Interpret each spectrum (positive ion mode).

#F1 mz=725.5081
[81.0696,4%] / [95.0853,8%] [C7H11+] / [107.0869,4%] / [109.1015,4%] / [123.1175,4%] [C9H15+] / [127.0156,3%] / [137.1319,4%] [C10H17+] / [148.9968,12%] / [149.1347,3%] / [163.1474,3%] / [183.0396,9%] / [245.2249,4%] [C18H29+] / [263.2364,15%] [C18H31O+] / [264.2433,3%] / [337.2717,17%] [C21H37O3+] / [338.2754,4%] / [575.5018,7%] [C37H67O4+] / [577.5172,3%] / [597.4899,10%] [C39H65O4+] / [598.4876,4%] / [599.5040,100%] [C39H67O4+] / [600.5060,50%] / [601.5075,13%] / [603.5394,7%] / [704.4586,4%] / [704.9735,3%] / [723.4927,10%] / [725.5083,3%] [C41H74O8P+ precursor]
Call: Ion C41H74O8P+, likely [M+H]+ of C41H73O8P; structure open. It comes off at 608 s.
Chance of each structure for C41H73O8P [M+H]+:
  30% CCCCCC=CCC=CCCCCCCCC(=O)OCC(COP(=O)(O)OCC)OC(=O)CCCCCCCC=CCC=CCCCCC
  9% CCC=CCC=CCC=CCCCCCCCCCC(=O)OC(COC(=O)CCCCCCCC=CCCCCCC)COP(=O)(O)OCC
  61% none of these

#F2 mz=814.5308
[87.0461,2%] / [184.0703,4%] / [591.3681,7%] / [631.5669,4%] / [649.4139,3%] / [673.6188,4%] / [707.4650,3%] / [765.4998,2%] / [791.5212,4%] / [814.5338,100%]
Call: Tentative composition C47H77NO8P+. This scan alone may not settle the call. It comes off at 637 s.

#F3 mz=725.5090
[83.0857,5%] [C6H11+] / [93.0711,5%] / [95.0864,5%] [C7H11+] / [109.1012,7%] [C8H13+] / [121.1021,7%] [C9H13+] / [123.1190,7%] / [135.1166,5%] [C10H15+] / [137.1324,5%] [C10H17+] / [148.9962,56%] / [161.1301,5%] / [167.0068,5%] / [175.1437,7%] / [183.0415,9%] [C5H12O5P+] / [245.2194,5%] / [263.2378,10%] [C18H31O+] / [264.2421,6%] / [337.2770,18%] / [338.2756,6%] / [467.2476,6%] / [575.5030,17%] [C37H67O4+] / [576.5002,5%] / [577.5166,8%] [C37H69O4+] / [596.4752,8%] / [597.4846,38%] / [598.4869,15%] / [599.5006,100%] [C39H67O4+] / [600.5052,49%] / [601.5163,19%] [C39H69O4+] / [603.5394,27%] / [604.5413,8%] / [722.4857,8%] / [723.4072,6%] / [723.4930,45%]
Call: Ion C41H74O8P+, likely [M+H]+ of C41H73O8P; structure open. It comes off at 648 s.
Chance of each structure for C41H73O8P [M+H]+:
  30% CCCCCC=CCC=CCCCCCCCC(=O)OCC(COP(=O)(O)OCC)OC(=O)CCCCCCCC=CCC=CCCCCC
  7% CCC=CCC=CCC=CCCCCCCCCCC(=O)OC(COC(=O)CCCCCCCC=CCCCCCC)COP(=O)(O)OCC
  3% CCCCC=CCC=CCCCCCCCC(=O)OCC(COP(=O)(O)OCC)OC(=O)CCCCCCCC=CCC=CCCCCCC
  60% none of these

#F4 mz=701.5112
[95.0853,5%] [C7H11+] / [121.1023,4%] / [183.0452,11%] / [203.0519,4%] / [239.2351,8%] [C16H31O+] / [261.2244,4%] / [263.2399,4%] / [313.2707,7%] / [337.2798,5%] / [573.3674,4%] / [573.4851,34%] [C37H65O4+] / [574.4909,14%] / [575.5035,100%] [C37H67O4+] / [576.5063,25%] / [577.5190,16%] [C37H69O4+] / [578.5237,6%] / [600.5167,4%] / [601.5158,5%] [C39H69O4+ loss of H5O4P] / [698.4617,11%] / [698.9518,5%] / [699.4453,5%] / [699.4996,6%]
Call: Tentatively 1-palmitoyl-2-linoleoyl-glycero-3-phosphoethanol, CCCCCC=CCC=CCCCCCCCC(=O)OC(COC(=O)CCCCCCCCCCCCCCC)COP(=O)(O)OCC or a related isomer (C39H73O8P, [M+H]+). It comes off at 650 s.
Chance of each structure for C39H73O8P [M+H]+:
  54% 1-palmitoyl-2-linoleoyl-glycero-3-phosphoethanol, CCCCCC=CCC=CCCCCCCCC(=O)OC(COC(=O)CCCCCCCCCCCCCCC)COP(=O)(O)OCC
  13% CCCCCC=CCC=CCCCCCCCC(=O)OCC(COP(=O)(O)OCC)OC(=O)CCCCCCCCCCCCCCC
  3% CCCCCC=CCC=CCCCCCCCC(=O)OC(COC(=O)C(C)CCCCCCCCCCCCC)COP(=O)(O)OCC
  30% none of these

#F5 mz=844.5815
[117.0887,2%] / [184.0730,2%] / [331.2221,1%] [C19H32NaO3+] / [447.2873,1%] / [505.3369,2%] / [599.5093,2%] [C34H73NaO4P+] / [621.4260,2%] / [657.5904,2%] / [658.5851,2%] / [659.5958,6%] / [660.6024,3%] / [679.4404,1%] / [844.5803,100%] [C47H84NNaO8P+ precursor]
Call: Tentative composition C47H84NNaO8P+. It comes off at 633 s.

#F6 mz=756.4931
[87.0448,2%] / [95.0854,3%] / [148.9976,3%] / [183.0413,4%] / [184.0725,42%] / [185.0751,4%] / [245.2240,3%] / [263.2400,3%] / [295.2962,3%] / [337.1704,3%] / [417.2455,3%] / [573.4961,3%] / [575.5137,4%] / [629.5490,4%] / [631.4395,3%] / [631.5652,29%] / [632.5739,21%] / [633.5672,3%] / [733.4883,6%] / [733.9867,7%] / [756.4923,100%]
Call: Low-mass fragments fit 95.0854 C7H11+, 87.0448 C4H7O2+. It comes off at 620 s.

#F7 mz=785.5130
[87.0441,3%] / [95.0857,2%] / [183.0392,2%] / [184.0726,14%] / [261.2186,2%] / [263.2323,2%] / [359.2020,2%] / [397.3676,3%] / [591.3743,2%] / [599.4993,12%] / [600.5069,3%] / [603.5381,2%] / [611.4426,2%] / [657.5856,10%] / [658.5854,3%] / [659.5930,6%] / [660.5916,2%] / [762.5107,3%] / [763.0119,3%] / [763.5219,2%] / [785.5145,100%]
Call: Low-mass fragments fit 95.0857 C7H11+, 87.0441 C4H7O2+. It comes off at 628 s.

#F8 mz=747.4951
[148.9969,100%] [C2H7NaO4P+] / [264.2409,5%] / [467.2550,18%] / [475.2921,5%] [C26H45NaO4P+] / [575.5065,9%] / [599.5065,26%] [C39H67O4+] / [600.5064,14%] / [603.5330,17%] / [604.5450,6%] / [621.4843,63%] / [622.4899,34%] / [623.4919,7%] / [625.5038,5%] / [639.4922,6%] [C39H68NaO5+] / [707.4598,5%] / [745.4709,13%] / [747.4959,72%] [C41H73NaO8P+ precursor]
Call: Ion C41H73NaO8P+, likely [M+Na]+ of C41H73O8P; structure open. It comes off at 622 s.
Chance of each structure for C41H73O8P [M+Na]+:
  30% CCCCCC=CCC=CCCCCCCCC(=O)OCC(COP(=O)(O)OCC)OC(=O)CCCCCCCC=CCC=CCCCCC
  12% CCCC=CCC=CCCCCCCCC(=O)OCC(COP(=O)(O)OCC)OC(=O)CCCCCCCCCC=CCC=CCCCCC
  5% CCC=CCC=CCC=CCC=CCCC(=O)OC(COC(=O)CCCCCCCCCCCCCCCCCCC)COP(=O)(O)OCC
  4% CCCCC=CCC=CCCCCCCCC(=O)OCC(COP(=O)(O)OCC)OC(=O)CCCCCCCC=CCC=CCCCCCC
  49% none of these

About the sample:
Source given for the study: food metagenome
Mass spectrometer: maXis
Method: dilution 1x
Material: lavendar
Dataset: GFOP - subsets - Qemistree
Repository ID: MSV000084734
